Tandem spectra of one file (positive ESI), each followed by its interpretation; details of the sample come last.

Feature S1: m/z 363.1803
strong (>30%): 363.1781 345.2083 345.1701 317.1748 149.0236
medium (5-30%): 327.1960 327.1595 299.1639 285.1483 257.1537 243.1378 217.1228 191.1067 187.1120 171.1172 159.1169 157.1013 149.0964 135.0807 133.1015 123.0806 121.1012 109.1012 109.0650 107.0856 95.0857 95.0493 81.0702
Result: C20H27O6+; most likely C20H26O6 as [M+H]+. No structure assigned. Confidence 0.83. Retention time: 8.8 min.
Assigned peaks: 81.0702 = C6H9+ | 95.0493 = C6H7O+ | 95.0857 = C7H11+ | 107.0856 = C8H11+ | 109.0650 = C7H9O+ | 109.1012 = C8H13+ | 121.1012 = C9H13+ | 123.0806 = C8H11O+ | 133.1015 = C10H13+ | 135.0807 = C9H11O+ | 149.0236 = C8H5O3+ | 149.0964 = C10H13O+ | 157.1013 = C12H13+ | 159.1169 = C12H15+ | 171.1172 = C13H15+ | 187.1120 = C13H15O+ | 191.1067 = C12H15O2+ | 217.1228 = C14H17O2+ | 243.1378 = C16H19O2+ | 257.1537 = C17H21O2+ | 285.1483 = C18H21O3+ (loss of C2H6O3) | 299.1639 = C19H23O3+ (loss of CH2O2 + H2O) | 317.1748 = C19H25O4+ (loss of CH2O2) | 327.1595 = C20H23O4+ (loss of 2 H2O) | 345.1701 = C20H25O5+ (loss of H2O) | 363.1781 = precursor

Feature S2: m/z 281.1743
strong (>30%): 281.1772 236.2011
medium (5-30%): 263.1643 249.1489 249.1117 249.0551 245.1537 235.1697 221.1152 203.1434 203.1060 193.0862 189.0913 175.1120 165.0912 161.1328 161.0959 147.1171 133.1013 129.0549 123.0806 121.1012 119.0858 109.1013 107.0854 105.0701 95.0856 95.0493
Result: Ion formula C16H25O4+; adduct and structure open. Confidence 1.00. Retention time: 8.8 min.
Assigned peaks: 95.0493 = C6H7O+ | 95.0856 = C7H11+ | 105.0701 = C8H9+ | 107.0854 = C8H11+ | 109.1013 = C8H13+ | 119.0858 = C9H11+ | 121.1012 = C9H13+ | 123.0806 = C8H11O+ | 129.0549 = C6H9O3+ | 133.1013 = C10H13+ | 147.1171 = C11H15+ | 161.0959 = C11H13O+ | 161.1328 = C12H17+ | 165.0912 = C10H13O2+ | 175.1120 = C12H15O+ | 193.0862 = C11H13O3+ (loss of C5H12O) | 203.1060 = C13H15O2+ (loss of C3H10O2) | 203.1434 = C14H19O+ (loss of C2H6O3) | 235.1697 = C15H23O2+ (loss of CH2O2) | 245.1537 = C16H21O2+ (loss of 2 H2O) | 249.1489 = C15H21O3+ (loss of CH4O) | 263.1643 = C16H23O3+ (loss of H2O) | 281.1772 = precursor

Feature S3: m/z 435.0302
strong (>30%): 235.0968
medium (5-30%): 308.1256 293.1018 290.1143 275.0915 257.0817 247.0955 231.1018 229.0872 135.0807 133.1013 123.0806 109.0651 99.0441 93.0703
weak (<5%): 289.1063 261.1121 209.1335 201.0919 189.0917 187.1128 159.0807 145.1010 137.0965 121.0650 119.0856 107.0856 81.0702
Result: Likely metal adduct ion. Confidence 0.53. Retention time: 8.9 min.

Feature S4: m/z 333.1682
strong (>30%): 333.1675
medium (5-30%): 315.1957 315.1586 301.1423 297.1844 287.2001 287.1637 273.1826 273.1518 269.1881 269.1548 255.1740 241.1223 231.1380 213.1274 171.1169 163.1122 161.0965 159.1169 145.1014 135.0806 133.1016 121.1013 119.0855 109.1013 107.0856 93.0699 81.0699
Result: C17H26NaO5+; most likely C17H26O5 as [M+Na]+. No structure assigned. Another ion of the same compound would help confirm this. Confidence 0.84. Retention time: 9.1 min.
Assigned peaks: 81.0699 = C6H9+ | 93.0699 = C7H9+ | 107.0856 = C8H11+ | 109.1013 = C8H13+ | 119.0855 = C9H11+ | 121.1013 = C9H13+ | 133.1016 = C10H13+ | 135.0806 = C9H11O+ | 145.1014 = C11H13+ | 159.1169 = C12H15+ | 161.0965 = C11H13O+ | 163.1122 = C11H15O+ | 171.1169 = C13H15+ | 213.1274 = C15H17O+ | 231.1380 = C15H19O2+ | 241.1223 = C16H17O2+ (loss of CH9NaO3) | 301.1423 = C16H22NaO4+ (loss of CH4O) | 333.1675 = precursor

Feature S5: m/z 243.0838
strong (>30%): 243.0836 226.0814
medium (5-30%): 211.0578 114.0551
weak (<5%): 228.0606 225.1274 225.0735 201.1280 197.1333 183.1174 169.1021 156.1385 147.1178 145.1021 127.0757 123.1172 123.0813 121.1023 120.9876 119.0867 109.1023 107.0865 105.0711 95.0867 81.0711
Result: C15H15OS+; most likely C15H14OS as [M+H]+. No structure assigned. Confidence 0.88. Retention time: 9.1 min.
Ranked candidates for C15H14OS [M+H]+: 10% 9,9-dimethylthioxanthene 10-oxide, CC1(C)c2ccccc2S(=O)c2ccccc21 | 7% 2,7-dimethyl-9H-thioxanthene 10-oxide, Cc1ccc2c(c1)Cc1cc(C)ccc1S2=O | 4% 2-ethyl-8-methyldibenzothiophene 5-oxide, CCc1ccc2c(c1)-c1cc(C)ccc1S2=O | 4% 1,2-dimethyl-9H-thioxanthene 10-oxide, Cc1ccc2c(c1C)Cc1ccccc1S2=O | 75% not listed
Assigned peaks: 211.0578 = C14H11S+ (loss of CH4O) | 226.0814 = C15H14S+• | 243.0836 = precursor

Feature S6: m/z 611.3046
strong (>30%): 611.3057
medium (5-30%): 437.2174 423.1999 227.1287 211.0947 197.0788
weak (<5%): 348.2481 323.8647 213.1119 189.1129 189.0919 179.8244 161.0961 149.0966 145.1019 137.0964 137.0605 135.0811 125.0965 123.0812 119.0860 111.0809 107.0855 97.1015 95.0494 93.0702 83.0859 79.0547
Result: Best ion formula, uncertain: C29H48NaO12+. Retention time: 9.5 min.
Assigned peaks: 79.0547 = C6H7+ | 83.0859 = C6H11+ | 93.0702 = C7H9+ | 95.0494 = C6H7O+ | 97.1015 = C7H13+ | 107.0855 = C8H11+ | 111.0809 = C7H11O+ | 119.0860 = C9H11+ | 123.0812 = C8H11O+ | 125.0965 = C8H13O+ | 135.0811 = C9H11O+ | 137.0605 = C8H9O2+ | 137.0964 = C9H13O+ | 145.1019 = C11H13+ | 149.0966 = C10H13O+ | 161.0961 = C11H13O+ | 189.0919 = C12H13O2+ | 189.1129 = C9H17O4+ | 197.0788 = C8H14NaO4+ | 211.0947 = C9H16NaO4+ | 213.1119 = C11H17O4+ | 227.1287 = C12H19O4+ | 423.1999 = C20H32NaO8+ | 437.2174 = C23H33O8+ | 611.3057 = precursor

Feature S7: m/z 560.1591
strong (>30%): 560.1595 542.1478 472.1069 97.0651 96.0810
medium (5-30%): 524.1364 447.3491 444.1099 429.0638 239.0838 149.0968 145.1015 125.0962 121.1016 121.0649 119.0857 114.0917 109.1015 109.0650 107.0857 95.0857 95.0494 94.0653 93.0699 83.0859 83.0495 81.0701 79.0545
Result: Neutral losses: H2O to 542.1478. Candidate ion formulas, none certain: C27H30NO10S+ (96% of fragment height). Assuming C27H30NO10S+: main product ions: 542.1478 C27H28NO9S+, 524.1364 C27H26NO8S+, 472.1069 C23H22NO8S+, 444.1099 C25H18NO7+, 429.0638 C21H17O8S+, 149.0968 C10H13O+, 145.1015 C11H13+, 125.0962 C8H13O+, 121.1016 C9H13+, 121.0649 C8H9O+, 119.0857 C9H11+, 114.0917 C6H12NO+, 109.1015 C8H13+, 109.0650 C7H9O+, 107.0857 C8H11+, 97.0651 C6H9O+, 96.0810 C6H10N+, 95.0857 C7H11+, 95.0494 C6H7O+, 94.0653 C6H8N+, 93.0699 C7H9+, 83.0859 C6H11+, 83.0495 C5H7O+, 81.0701 C6H9+, 79.0545 C6H7+. Retention time: 9.5 min.

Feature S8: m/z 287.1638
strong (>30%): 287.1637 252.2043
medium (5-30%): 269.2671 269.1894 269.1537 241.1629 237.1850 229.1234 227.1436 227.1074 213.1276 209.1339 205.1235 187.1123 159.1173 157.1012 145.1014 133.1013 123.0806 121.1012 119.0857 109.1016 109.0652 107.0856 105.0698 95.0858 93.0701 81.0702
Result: Ion formula C18H23O3+; adduct and structure open. Confidence 0.99. Retention time: 9.5 min.
Assigned peaks: 81.0702 = C6H9+ | 93.0701 = C7H9+ | 95.0858 = C7H11+ | 105.0698 = C8H9+ | 107.0856 = C8H11+ | 109.0652 = C7H9O+ | 109.1016 = C8H13+ | 119.0857 = C9H11+ | 121.1012 = C9H13+ | 123.0806 = C8H11O+ | 133.1013 = C10H13+ | 145.1014 = C11H13+ | 157.1012 = C12H13+ | 159.1173 = C12H15+ | 187.1123 = C13H15O+ | 205.1235 = C13H17O2+ (loss of C5H6O) | 213.1276 = C15H17O+ (loss of C3H6O2) | 227.1074 = C15H15O2+ (loss of C3H8O) | 227.1436 = C16H19O+ (loss of C2H4O2) | 229.1234 = C15H17O2+ (loss of C3H6O) | 269.1537 = C18H21O2+ (loss of H2O) | 287.1637 = precursor

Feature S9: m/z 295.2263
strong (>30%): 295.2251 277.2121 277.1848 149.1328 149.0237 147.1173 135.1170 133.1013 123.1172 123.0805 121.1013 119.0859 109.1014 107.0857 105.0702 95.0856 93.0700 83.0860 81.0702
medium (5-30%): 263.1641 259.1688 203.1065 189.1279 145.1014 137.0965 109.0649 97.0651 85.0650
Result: Fragments with one fitting formula: 149.1328 C11H17+, 147.1173 C11H15+, 137.0965 C9H13O+, 135.1170 C10H15+, 133.1013 C10H13+, 123.1172 C9H15+, 123.0805 C8H11O+, 121.1013 C9H13+, 119.0859 C9H11+, 109.1014 C8H13+, 109.0649 C7H9O+, 107.0857 C8H11+, 105.0702 C8H9+, 97.0651 C6H9O+, 95.0856 C7H11+, 93.0700 C7H9+, 85.0650 C5H9O+, 83.0860 C6H11+, 81.0702 C6H9+. Retention time: 9.6 min.

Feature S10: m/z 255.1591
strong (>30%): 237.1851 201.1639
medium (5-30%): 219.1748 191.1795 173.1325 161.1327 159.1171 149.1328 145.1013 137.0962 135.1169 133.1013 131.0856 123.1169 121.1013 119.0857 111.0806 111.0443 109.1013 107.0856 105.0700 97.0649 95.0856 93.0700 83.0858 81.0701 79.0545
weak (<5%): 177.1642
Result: Ion formula C14H23O4+; adduct and structure open. Confidence 0.97. Retention time: 9.7 min.
Assigned peaks: 79.0545 = C6H7+ | 81.0701 = C6H9+ | 83.0858 = C6H11+ | 93.0700 = C7H9+ | 95.0856 = C7H11+ | 97.0649 = C6H9O+ | 105.0700 = C8H9+ | 107.0856 = C8H11+ | 109.1013 = C8H13+ | 111.0443 = C6H7O2+ | 111.0806 = C7H11O+ | 119.0857 = C9H11+ | 121.1013 = C9H13+ | 123.1169 = C9H15+ | 131.0856 = C10H11+ | 133.1013 = C10H13+ | 135.1169 = C10H15+ | 137.0962 = C9H13O+ | 145.1013 = C11H13+ | 149.1328 = C11H17+ | 159.1171 = C12H15+ (loss of C2H8O4) | 161.1327 = C12H17+ (loss of C2H6O4) | 173.1325 = C13H17+ (loss of CH6O4) | 177.1642 = C13H21+ (loss of CH2O4)

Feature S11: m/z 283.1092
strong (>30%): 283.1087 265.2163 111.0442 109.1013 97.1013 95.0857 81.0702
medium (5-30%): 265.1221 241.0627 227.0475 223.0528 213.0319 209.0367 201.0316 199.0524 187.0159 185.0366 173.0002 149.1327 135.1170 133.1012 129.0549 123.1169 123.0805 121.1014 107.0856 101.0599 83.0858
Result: Neutral losses: C3H6 to 241.0627, C4H8 to 227.0475. Fragments with one fitting formula: 149.1327 C11H17+, 135.1170 C10H15+, 133.1012 C10H13+, 129.0549 C6H9O3+, 123.1169 C9H15+, 123.0805 C8H11O+, 121.1014 C9H13+, 111.0442 C6H7O2+, 109.1013 C8H13+, 107.0856 C8H11+, 101.0599 C5H9O2+, 97.1013 C7H13+, 95.0857 C7H11+, 83.0858 C6H11+, 81.0702 C6H9+. Retention time: 9.9 min.

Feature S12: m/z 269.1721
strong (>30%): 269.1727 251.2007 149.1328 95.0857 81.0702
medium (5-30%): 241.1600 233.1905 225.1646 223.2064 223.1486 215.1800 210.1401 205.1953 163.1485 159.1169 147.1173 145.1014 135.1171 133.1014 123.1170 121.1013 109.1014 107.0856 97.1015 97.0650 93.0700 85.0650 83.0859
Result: Fragments with one fitting formula: 97.1015 C7H13+, 85.0650 C5H9O+, 83.0859 C6H11+. Retention time: 10.0 min.

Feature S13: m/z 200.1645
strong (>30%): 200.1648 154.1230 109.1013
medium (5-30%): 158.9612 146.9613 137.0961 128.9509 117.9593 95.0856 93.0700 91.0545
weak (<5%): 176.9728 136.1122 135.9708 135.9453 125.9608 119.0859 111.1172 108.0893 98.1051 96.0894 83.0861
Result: C11H22NO2+; most likely C11H21NO2 as [M+H]+. No structure assigned. Confidence 0.84. Retention time: 10.0 min.
Ranked candidates for C11H21NO2 [M+H]+: 16% ethyl 2-[1-(aminomethyl)cyclohexyl]acetate, CCOC(=O)CC1(CN)CCCCC1 | 84% not listed
Assigned peaks: 91.0545 = C7H7+ | 93.0700 = C7H9+ | 95.0856 = C7H11+ | 109.1013 = C8H13+ (loss of C3H9NO2) | 119.0859 = C9H11+ (loss of C2H11NO2) | 137.0961 = C9H13O+ (loss of C2H9NO) | 154.1230 = C9H16NO+ (loss of C2H6O) | 200.1648 = precursor

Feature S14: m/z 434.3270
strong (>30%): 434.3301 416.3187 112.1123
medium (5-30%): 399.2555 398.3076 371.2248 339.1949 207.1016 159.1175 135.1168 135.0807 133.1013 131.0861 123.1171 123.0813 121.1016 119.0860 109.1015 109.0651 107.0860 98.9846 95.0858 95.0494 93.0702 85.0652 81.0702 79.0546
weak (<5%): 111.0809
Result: Fragments with one fitting formula: 159.1175 C12H15+, 135.1168 C10H15+, 135.0807 C9H11O+, 133.1013 C10H13+, 131.0861 C10H11+, 123.1171 C9H15+, 121.1016 C9H13+, 119.0860 C9H11+, 112.1123 C7H14N+, 109.1015 C8H13+, 109.0651 C7H9O+, 107.0860 C8H11+, 95.0858 C7H11+, 95.0494 C6H7O+, 93.0702 C7H9+, 85.0652 C5H9O+, 81.0702 C6H9+, 79.0546 C6H7+. Retention time: 10.1 min.

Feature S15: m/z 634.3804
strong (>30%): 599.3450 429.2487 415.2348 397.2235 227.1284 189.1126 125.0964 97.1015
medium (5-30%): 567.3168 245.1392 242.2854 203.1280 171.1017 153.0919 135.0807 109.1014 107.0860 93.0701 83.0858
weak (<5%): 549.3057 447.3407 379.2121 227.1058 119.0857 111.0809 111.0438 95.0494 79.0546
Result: C31H56NO12+; most likely C31H52O12 as [M+NH4]+. No structure assigned. Confidence 0.83. Retention time: 10.1 min.
Assigned peaks: 83.0858 = C6H11+ | 93.0701 = C7H9+ | 97.1015 = C7H13+ | 107.0860 = C8H11+ | 109.1014 = C8H13+ | 125.0964 = C8H13O+ | 135.0807 = C9H11O+ | 153.0919 = C9H13O2+ | 171.1017 = C9H15O3+ | 189.1126 = C9H17O4+ | 203.1280 = C10H19O4+ | 227.1284 = C12H19O4+ | 242.2854 = C16H36N+ | 245.1392 = C12H21O5+ | 397.2235 = C21H33O7+ | 429.2487 = C22H37O8+ | 567.3168 = C30H47O10+ (loss of CH9NO2) | 599.3450 = C31H51O11+ (loss of H2O + NH3)

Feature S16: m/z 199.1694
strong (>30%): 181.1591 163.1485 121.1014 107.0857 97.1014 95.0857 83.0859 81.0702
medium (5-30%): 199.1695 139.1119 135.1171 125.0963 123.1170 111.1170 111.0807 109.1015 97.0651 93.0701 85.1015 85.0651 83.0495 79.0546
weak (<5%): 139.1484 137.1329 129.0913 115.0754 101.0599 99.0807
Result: [M+H]+ of C12H22O2; best candidate, uncertain: 5-Dodecanolide, CCCCCCCC1CCCC(=O)O1. Class: Lactones. Confidence 0.69. Retention time: 10.2 min.
Ranked candidates for C12H22O2 [M+H]+: 69% 5-Dodecanolide, CCCCCCCC1CCCC(=O)O1 | 5% gamma-Dodecalactone, CCCCCCCCC1CCC(=O)O1 | 5% 7-Hexyloxepan-2-one, CCCCCCC1CCCCC(=O)O1 | 21% not listed
Assigned peaks: 79.0546 = C6H7+ | 81.0702 = C6H9+ | 83.0495 = C5H7O+ | 83.0859 = C6H11+ | 85.0651 = C5H9O+ | 85.1015 = C6H13+ | 93.0701 = C7H9+ | 95.0857 = C7H11+ | 97.0651 = C6H9O+ | 97.1014 = C7H13+ | 99.0807 = C6H11O+ | 107.0857 = C8H11+ (loss of C4H12O2) | 109.1015 = C8H13+ (loss of C4H10O2) | 111.0807 = C7H11O+ (loss of C5H12O) | 111.1170 = C8H15+ (loss of C4H8O2) | 121.1014 = C9H13+ (loss of C3H10O2) | 123.1170 = C9H15+ (loss of C3H8O2) | 125.0963 = C8H13O+ (loss of C4H10O) | 135.1171 = C10H15+ (loss of C2H8O2) | 139.1119 = C9H15O+ (loss of C3H8O) | 163.1485 = C12H19+ (loss of 2 H2O) | 181.1591 = C12H21O+ (loss of H2O) | 199.1695 = precursor

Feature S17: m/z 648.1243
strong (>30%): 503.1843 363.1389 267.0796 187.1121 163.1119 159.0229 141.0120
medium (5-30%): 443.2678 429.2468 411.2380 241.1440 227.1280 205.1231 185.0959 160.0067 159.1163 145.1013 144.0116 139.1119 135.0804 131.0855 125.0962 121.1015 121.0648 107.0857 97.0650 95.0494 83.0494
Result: Fragments with one fitting formula: 163.1119 C11H15O+, 145.1013 C11H13+, 139.1119 C9H15O+, 135.0804 C9H11O+, 131.0855 C10H11+, 125.0962 C8H13O+, 121.1015 C9H13+, 121.0648 C8H9O+, 107.0857 C8H11+, 97.0650 C6H9O+, 95.0494 C6H7O+, 83.0494 C5H7O+. Retention time: 10.2 min.

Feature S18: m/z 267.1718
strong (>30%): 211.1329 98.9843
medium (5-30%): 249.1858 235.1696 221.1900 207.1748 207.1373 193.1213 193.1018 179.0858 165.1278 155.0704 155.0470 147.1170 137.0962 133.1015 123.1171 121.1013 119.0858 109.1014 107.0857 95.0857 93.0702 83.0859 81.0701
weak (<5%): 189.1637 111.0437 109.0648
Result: [M+H]+ of C12H27O4P; best candidate, uncertain: Tributyl phosphate, CCCCOP(=O)(OCCCC)OCCCC. Confidence 0.68. Retention time: 10.3 min.
Ranked candidates for C12H27O4P [M+H]+: 68% Tributyl phosphate, CCCCOP(=O)(OCCCC)OCCCC | 6% Triisobutyl phosphate, CC(C)COP(=O)(OCC(C)C)OCC(C)C | 3% tritert-butyl phosphate, CC(C)(C)OP(=O)(OC(C)(C)C)OC(C)(C)C | 23% not listed
Assigned peaks: 81.0701 = C6H9+ | 83.0859 = C6H11+ | 93.0702 = C7H9+ | 95.0857 = C7H11+ | 98.9843 = H4O4P+ | 107.0857 = C8H11+ | 109.0648 = C7H9O+ | 109.1014 = C8H13+ | 119.0858 = C9H11+ | 121.1013 = C9H13+ | 123.1171 = C9H15+ | 133.1015 = C10H13+ | 137.0962 = C9H13O+ | 147.1170 = C11H15+ | 155.0470 = C4H12O4P+ | 165.1278 = C11H17O+

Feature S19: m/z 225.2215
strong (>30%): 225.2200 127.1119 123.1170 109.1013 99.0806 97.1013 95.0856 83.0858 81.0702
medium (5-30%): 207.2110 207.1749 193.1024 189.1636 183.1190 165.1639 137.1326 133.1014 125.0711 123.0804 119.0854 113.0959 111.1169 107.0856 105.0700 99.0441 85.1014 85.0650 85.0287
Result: Best ion formula, uncertain: C15H29O+. The call may need more than this one scan. Confidence 0.84. Retention time: 10.3 min.
Assigned peaks: 81.0702 = C6H9+ | 83.0858 = C6H11+ | 85.0650 = C5H9O+ | 85.1014 = C6H13+ | 95.0856 = C7H11+ | 97.1013 = C7H13+ | 99.0806 = C6H11O+ | 107.0856 = C8H11+ | 109.1013 = C8H13+ | 111.1169 = C8H15+ | 113.0959 = C7H13O+ | 123.1170 = C9H15+ | 127.1119 = C8H15O+ (loss of C7H14) | 137.1326 = C10H17+ (loss of C5H12O) | 165.1639 = C12H21+ (loss of C3H8O) | 207.2110 = C15H27+ (loss of H2O) | 225.2200 = precursor

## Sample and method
Source given for the study: environmental samples
Mass spectrometer: Q-Exactive
Preparation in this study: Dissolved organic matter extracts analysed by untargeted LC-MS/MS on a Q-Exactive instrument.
This injection: material: seawater dissolved organic matter extract; method: Q-Exactive LC-MS/MS
Title: DOM Scripps Pier - 02162016
